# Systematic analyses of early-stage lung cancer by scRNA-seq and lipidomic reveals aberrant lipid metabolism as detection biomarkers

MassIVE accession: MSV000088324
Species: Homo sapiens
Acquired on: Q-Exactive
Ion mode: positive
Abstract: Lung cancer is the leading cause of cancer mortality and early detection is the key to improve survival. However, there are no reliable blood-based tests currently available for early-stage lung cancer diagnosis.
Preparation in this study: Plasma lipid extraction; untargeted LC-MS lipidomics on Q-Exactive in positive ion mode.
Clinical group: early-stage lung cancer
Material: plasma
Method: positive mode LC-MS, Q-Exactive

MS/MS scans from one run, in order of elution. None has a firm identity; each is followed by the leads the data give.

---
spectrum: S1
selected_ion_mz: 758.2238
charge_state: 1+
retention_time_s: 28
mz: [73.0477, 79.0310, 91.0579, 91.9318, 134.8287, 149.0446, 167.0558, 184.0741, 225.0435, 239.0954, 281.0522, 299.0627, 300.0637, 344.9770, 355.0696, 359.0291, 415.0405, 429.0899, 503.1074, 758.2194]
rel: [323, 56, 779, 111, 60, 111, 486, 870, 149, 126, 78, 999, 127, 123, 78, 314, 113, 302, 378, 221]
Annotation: Likely siloxane background ion. Confidence 0.95.

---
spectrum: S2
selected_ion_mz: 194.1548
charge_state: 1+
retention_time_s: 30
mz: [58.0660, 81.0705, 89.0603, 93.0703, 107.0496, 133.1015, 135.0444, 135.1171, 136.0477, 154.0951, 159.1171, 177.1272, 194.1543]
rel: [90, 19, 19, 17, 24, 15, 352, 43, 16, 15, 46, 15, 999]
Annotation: Ion C12H20NO+, likely [M+H]+ of C12H19NO; structure open.

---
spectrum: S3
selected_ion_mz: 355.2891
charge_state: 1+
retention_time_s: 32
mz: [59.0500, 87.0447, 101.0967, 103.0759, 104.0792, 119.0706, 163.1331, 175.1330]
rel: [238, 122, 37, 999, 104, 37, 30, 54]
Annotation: Ion C17H40NO6+, likely [M+NH4]+ of C17H36O6; structure open. What was isolated is the M+1 isotope of that ion. Confidence 0.77.

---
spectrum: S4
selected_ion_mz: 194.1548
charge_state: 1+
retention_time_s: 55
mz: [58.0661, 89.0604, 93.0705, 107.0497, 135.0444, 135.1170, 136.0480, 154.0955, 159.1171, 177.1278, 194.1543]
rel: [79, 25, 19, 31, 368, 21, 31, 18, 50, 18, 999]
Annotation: Ion C12H20NO+, likely [M+H]+ of C12H19NO; structure open.

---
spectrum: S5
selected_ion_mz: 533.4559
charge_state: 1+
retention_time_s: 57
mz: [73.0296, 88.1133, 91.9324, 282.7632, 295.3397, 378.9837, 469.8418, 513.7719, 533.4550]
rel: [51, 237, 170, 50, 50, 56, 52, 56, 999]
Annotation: The ion is C32H62NaO4+. This ion alone may not settle the call.

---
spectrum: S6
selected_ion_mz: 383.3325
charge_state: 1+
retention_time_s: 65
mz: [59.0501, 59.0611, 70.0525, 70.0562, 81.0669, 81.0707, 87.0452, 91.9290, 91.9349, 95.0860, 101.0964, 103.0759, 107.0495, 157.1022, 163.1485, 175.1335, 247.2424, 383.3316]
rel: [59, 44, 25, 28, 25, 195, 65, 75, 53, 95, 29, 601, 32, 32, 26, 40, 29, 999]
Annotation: The ion is C27H43O+. This scan alone may not settle the call.

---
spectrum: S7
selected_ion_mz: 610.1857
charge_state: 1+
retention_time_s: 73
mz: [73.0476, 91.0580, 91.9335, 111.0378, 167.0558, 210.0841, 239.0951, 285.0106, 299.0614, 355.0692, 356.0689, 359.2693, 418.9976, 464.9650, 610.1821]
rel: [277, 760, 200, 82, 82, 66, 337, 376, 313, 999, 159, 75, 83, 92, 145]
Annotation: Likely siloxane background ion. Confidence 0.95.

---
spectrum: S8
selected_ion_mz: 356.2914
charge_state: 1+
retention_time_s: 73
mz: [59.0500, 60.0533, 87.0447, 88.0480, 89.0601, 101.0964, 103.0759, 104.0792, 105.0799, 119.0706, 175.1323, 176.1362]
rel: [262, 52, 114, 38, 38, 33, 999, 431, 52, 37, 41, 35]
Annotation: Best ion formula, uncertain: C17H40NO6+. What was isolated is the M+2 isotope of that ion. Confidence 0.75.

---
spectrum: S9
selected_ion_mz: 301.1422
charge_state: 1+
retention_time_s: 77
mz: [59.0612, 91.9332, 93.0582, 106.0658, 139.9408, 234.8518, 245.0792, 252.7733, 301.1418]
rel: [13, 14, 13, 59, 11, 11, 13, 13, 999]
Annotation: Losses from the precursor: C4H8 to 245.0792. Low-mass fragments fit 106.0658 C7H8N+, 59.0612 C2H7N2+.

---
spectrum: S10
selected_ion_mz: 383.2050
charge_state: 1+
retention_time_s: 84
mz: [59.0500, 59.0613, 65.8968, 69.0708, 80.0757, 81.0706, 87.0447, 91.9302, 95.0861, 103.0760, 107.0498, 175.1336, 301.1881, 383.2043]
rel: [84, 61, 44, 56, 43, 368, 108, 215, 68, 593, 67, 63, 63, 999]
annotation: ["C3H7O+", null, null, "C5H9+", null, "C6H9+", "C4H7O2+", null, "C7H11+", "C5H11O2+", "C7H7O+", "C9H19O3+", null, "C18H32NaO7+ (precursor)"]
Annotation: Best ion formula, uncertain: C18H32NaO7+. This spectrum alone may not be enough to confirm it. Confidence 0.56.
Ranked candidates for C18H32O7 [M+Na]+: Tributyl citrate, CCCCOC(=O)CC(O)(CC(=O)OCCCC)C(=O)OCCCC 0.32; tris(2-methylpropyl) 2-hydroxypropane-1,2,3-tricarboxylate, CC(C)COC(=O)CC(O)(CC(=O)OCC(C)C)C(=O)OCC(C)C 0.05; dibutyl 2-(1-butylperoxyethenyl)-2-hydroxybutanedioate, C=C(OOCCCC)C(O)(CC(=O)OCCCC)C(=O)OCCCC 0.05; other 0.58

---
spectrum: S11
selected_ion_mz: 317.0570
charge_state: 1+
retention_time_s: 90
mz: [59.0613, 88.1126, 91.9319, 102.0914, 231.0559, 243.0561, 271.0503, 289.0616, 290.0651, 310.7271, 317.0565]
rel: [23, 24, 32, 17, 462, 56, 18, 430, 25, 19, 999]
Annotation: Candidate ion formulas, none certain: C12H15Cl2N4O2+ 0.14; C10H13N4O6S+ 0.12. Losses from the precursor: C2H2O3 to 243.0561. Low-mass fragments fit 88.1126 C5H14N+, 59.0613 C2H7N2+.

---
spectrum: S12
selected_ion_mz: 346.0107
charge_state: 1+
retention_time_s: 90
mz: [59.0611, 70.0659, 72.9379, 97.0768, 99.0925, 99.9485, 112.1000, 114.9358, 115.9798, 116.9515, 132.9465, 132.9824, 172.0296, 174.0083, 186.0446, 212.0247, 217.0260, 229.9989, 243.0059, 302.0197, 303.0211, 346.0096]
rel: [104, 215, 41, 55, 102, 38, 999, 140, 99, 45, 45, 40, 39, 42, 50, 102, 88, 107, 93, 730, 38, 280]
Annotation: Likely iron adduct ion: FeC10H14N2O8+. Confidence 0.56.

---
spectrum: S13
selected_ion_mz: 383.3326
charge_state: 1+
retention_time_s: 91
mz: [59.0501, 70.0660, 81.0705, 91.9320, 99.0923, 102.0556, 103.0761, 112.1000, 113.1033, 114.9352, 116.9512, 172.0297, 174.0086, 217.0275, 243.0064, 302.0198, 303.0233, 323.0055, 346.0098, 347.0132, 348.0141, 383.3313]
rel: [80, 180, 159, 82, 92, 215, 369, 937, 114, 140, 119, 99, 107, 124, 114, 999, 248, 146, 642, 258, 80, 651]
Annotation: Low-mass fragments fit 102.0556 C4H8NO2+, 99.0923 C5H11N2+, 81.0705 C6H9+, 70.0660 C4H8N+, 59.0501 C3H7O+.

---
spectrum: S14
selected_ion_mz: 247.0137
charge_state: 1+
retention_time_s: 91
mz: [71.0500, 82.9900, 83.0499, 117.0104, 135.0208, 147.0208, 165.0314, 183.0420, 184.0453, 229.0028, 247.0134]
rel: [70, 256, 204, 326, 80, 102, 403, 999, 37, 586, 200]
annotation: ["C4H7O+ (CH6O6P2 lost)", "H4O3P+ (C5H9O4P lost)", "C5H7O+ (H6O6P2 lost)", null, "C4H8O3P+ (CH5O4P lost)", "C5H8O3P+ (H5O4P lost)", "C5H10O4P+ (H3O3P lost)", null, null, "C5H11O6P2+ (H2O lost)", "C5H13O7P2+ (precursor)"]
Annotation: Ion C5H13O7P2+, likely [M+H]+ of C5H12O7P2; structure open. Confidence 0.90.

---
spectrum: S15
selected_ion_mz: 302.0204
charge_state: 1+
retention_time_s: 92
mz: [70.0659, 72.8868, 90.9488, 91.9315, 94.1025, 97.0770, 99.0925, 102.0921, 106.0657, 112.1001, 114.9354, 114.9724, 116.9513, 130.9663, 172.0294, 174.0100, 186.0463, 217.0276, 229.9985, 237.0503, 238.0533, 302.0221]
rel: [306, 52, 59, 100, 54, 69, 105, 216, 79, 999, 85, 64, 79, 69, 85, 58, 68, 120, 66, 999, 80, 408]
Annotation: Low-mass fragments fit 99.0925 C5H11N2+, 97.0770 C5H9N2+, 70.0659 C4H8N+.

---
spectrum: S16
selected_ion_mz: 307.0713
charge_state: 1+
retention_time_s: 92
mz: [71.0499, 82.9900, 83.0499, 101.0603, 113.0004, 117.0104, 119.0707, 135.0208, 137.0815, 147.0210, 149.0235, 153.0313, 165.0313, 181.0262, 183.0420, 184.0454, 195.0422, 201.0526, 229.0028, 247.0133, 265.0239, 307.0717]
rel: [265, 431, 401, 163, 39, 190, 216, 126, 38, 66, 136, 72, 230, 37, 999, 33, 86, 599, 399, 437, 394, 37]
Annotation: Candidate ion formulas, none certain: C8H21O8P2+ 0.09. Low-mass fragments fit 119.0707 C5H11O3+.

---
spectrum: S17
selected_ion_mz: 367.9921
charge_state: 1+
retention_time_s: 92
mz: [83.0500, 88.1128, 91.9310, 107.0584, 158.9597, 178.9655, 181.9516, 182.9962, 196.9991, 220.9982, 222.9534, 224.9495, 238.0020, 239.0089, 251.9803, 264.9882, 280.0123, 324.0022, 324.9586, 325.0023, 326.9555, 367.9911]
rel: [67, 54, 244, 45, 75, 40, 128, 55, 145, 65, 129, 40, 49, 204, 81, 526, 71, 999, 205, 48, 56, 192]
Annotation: Likely iron adduct ion: FeC9H14NO11+. Confidence 0.80.

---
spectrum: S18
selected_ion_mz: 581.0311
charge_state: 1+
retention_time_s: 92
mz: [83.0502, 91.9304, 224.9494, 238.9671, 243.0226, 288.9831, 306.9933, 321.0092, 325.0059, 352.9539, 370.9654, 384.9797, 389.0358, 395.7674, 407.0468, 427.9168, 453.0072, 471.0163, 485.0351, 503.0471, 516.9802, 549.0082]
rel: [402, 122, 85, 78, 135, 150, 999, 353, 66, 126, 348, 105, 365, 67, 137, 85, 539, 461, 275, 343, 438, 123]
annotation: ["C5H7O+", null, null, "C11H5Cl2O2+", null, "C15H7Cl2O2+", "C15H9Cl2O3+", null, "C15H11Cl2O4+", null, null, null, "C14H20Cl3O6+ (C10H5ClO2 lost)", null, null, null, null, null, "C22H20Cl3O6+ (C2H5ClO2 lost)", "C22H22Cl3O7+ (C2H3ClO lost)", "C22H17Cl4O6+ (C2H8O2 lost)", "C23H21Cl4O7+ (CH4O lost)"]
Annotation: Best ion formula, uncertain: C24H25Cl4O8+. Confidence 0.56.

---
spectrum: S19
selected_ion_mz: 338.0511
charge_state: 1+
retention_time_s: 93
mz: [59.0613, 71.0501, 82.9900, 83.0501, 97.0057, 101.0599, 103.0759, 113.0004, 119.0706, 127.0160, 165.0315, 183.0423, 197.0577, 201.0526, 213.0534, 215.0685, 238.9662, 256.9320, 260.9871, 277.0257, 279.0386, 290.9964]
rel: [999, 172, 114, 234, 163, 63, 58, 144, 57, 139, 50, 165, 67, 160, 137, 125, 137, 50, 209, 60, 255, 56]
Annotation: Low-mass fragments fit 119.0706 C5H11O3+, 71.0501 C4H7O+, 59.0613 C2H7N2+.

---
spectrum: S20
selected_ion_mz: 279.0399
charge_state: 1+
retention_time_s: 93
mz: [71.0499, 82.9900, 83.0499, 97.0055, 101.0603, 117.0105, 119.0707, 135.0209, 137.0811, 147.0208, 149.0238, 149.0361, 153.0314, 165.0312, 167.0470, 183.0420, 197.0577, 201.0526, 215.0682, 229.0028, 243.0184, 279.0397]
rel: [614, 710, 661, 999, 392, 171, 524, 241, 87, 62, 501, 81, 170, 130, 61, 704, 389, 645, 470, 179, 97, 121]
annotation: ["C4H7O+", null, "C5H7O+ (C3H10KO5P lost)", null, "C5H9O2+ (C3H8KO4P lost)", null, "C5H11O3+ (C3H6KO3P lost)", null, null, null, null, null, null, null, null, null, null, null, null, "C7H11KO4P+ (CH6O2 lost)", "C8H13KO4P+ (2 H2O lost)", "C8H17KO6P+ (precursor)"]
Annotation: Best ion formula, uncertain: C8H17KO6P+. This ion alone may not settle the call. Confidence 0.83.

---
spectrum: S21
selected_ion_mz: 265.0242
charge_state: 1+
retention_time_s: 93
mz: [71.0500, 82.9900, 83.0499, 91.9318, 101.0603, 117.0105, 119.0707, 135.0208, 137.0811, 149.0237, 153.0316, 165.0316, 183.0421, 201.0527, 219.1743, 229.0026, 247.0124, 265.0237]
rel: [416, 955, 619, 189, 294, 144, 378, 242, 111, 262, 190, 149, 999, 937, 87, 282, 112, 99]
annotation: ["C4H7O+ (CH8O7P2 lost)", "H4O3P+ (C5H11O5P lost)", "C5H7O+ (H8O7P2 lost)", null, "C5H9O2+ (H6O6P2 lost)", null, "C5H11O3+ (H4O5P2 lost)", "C4H8O3P+ (CH7O5P lost)", "C5H13O4+ (H2O4P2 lost)", null, "C4H10O4P+ (CH5O4P lost)", "C5H10O4P+ (H5O4P lost)", "C5H12O5P+ (H3O3P lost)", null, null, "C5H11O6P2+ (2 H2O lost)", null, "C5H15O8P2+ (precursor)"]
Annotation: Likely OCC(CO)(COP(O)O)COP(O)O (C5H14O8P2, [M+H]+). Confidence 0.75.
Ranked candidates for C5H14O8P2 [M+H]+: OCC(CO)(COP(O)O)COP(O)O 0.75; other 0.25

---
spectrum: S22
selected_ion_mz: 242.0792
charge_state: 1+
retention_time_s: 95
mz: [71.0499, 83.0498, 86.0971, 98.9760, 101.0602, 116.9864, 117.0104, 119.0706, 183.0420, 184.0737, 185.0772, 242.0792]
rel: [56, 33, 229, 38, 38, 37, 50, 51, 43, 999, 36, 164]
annotation: ["C4H7O+ (C3H10NO5P lost)", null, "C5H12N+ (C2H5O6P lost)", null, null, null, null, "C5H11O3+ (C2H6NO3P lost)", "C5H12O5P+ (C2H5NO lost)", null, null, "C7H17NO6P+ (precursor)"]
Annotation: Best ion formula, uncertain: C7H17NO6P+. Confidence 0.75.
Ranked candidates for C7H17NO6P [M+H]+: C[N+](C)(C)CCOP(=O)(O)OCC(=O)O 0.38; other 0.62
